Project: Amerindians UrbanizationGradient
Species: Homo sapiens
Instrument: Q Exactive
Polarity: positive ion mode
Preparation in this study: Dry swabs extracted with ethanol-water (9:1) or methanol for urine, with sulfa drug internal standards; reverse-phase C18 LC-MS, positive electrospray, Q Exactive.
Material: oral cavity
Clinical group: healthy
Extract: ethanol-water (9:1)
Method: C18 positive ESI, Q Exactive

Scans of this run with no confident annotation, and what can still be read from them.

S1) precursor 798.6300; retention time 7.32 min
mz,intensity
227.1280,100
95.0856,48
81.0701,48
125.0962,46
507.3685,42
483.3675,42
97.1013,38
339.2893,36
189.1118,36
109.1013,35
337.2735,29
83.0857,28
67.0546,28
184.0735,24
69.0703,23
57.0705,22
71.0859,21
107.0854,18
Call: Low-mass fragments fit 109.1013 C8H13+, 107.0854 C8H11+, 97.1013 C7H13+, 95.0856 C7H11+, 83.0857 C6H11+, 81.0701 C6H9+, 71.0859 C5H11+, 69.0703 C5H9+, 67.0546 C5H7+, 57.0705 C4H9+.

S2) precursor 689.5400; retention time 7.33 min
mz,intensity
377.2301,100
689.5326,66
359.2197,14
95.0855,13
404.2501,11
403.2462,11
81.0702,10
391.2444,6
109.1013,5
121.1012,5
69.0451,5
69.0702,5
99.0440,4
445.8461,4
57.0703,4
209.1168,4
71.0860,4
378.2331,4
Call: Low-mass fragments fit 109.1013 C8H13+, 95.0855 C7H11+, 81.0702 C6H9+.

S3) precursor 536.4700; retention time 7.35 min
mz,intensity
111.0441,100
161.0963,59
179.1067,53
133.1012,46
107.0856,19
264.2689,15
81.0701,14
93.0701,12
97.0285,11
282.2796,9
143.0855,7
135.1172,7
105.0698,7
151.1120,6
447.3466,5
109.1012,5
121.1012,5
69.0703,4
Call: C33H62NO4+; most likely C33H58O4 as [M+NH4]+. No structure assigned.
Fragment ions: 69.0703 C5H9+ | 81.0701 C6H9+ | 93.0701 C7H9+ | 97.0285 C5H5O2+ | 105.0698 C8H9+ | 107.0856 C8H11+ | 109.1012 C8H13+ | 111.0441 C6H7O2+ | 135.1172 C10H15+ | 143.0855 C11H11+ | 151.1120 C10H15O+ | 161.0963 C11H13O+ | 179.1067 C11H15O2+ | 264.2689 C18H34N+ | 282.2796 C18H36NO+

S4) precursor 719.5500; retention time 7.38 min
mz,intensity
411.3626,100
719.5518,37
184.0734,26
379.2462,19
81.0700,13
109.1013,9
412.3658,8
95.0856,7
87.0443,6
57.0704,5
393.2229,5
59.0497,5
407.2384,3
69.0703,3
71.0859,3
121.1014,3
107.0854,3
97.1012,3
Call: Low-mass fragments fit 109.1013 C8H13+, 95.0856 C7H11+, 87.0443 C4H7O2+, 81.0700 C6H9+, 59.0497 C3H7O+, 57.0704 C4H9+.

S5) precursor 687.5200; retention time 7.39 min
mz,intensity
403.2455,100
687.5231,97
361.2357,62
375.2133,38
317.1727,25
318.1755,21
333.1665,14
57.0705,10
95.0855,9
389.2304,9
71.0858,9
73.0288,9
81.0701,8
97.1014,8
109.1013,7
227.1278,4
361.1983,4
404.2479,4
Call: Low-mass fragments fit 109.1013 C8H13+, 97.1014 C7H13+, 95.0855 C7H11+, 81.0701 C6H9+, 73.0288 C3H5O2+, 71.0858 C5H11+, 57.0705 C4H9+.

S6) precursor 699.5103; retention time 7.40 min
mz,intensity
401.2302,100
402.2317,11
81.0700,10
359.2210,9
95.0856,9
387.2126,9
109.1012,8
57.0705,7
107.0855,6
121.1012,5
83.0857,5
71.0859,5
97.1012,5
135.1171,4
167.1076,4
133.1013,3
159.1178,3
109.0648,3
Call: Low-mass fragments fit 109.1012 C8H13+, 107.0855 C8H11+, 95.0856 C7H11+, 81.0700 C6H9+, 57.0705 C4H9+.

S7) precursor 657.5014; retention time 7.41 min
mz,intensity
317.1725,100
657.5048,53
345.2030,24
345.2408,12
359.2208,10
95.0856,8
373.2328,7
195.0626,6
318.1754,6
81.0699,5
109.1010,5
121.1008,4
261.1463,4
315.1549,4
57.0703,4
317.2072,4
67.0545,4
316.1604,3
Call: Low-mass fragments fit 95.0856 C7H11+, 81.0699 C6H9+.

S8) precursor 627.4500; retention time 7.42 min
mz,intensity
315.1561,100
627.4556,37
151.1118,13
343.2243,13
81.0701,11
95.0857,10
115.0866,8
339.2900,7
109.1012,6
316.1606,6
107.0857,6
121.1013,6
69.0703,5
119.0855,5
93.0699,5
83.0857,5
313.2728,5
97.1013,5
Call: Low-mass fragments fit 119.0855 C9H11+, 115.0866 C5H11N2O+, 109.1012 C8H13+, 107.0857 C8H11+, 95.0857 C7H11+, 93.0699 C7H9+, 83.0857 C6H11+, 81.0701 C6H9+, 69.0703 C5H9+. Ranked ion formulas (unconfirmed): C34H64N2O6P+ (score 0.17, explains 96%).
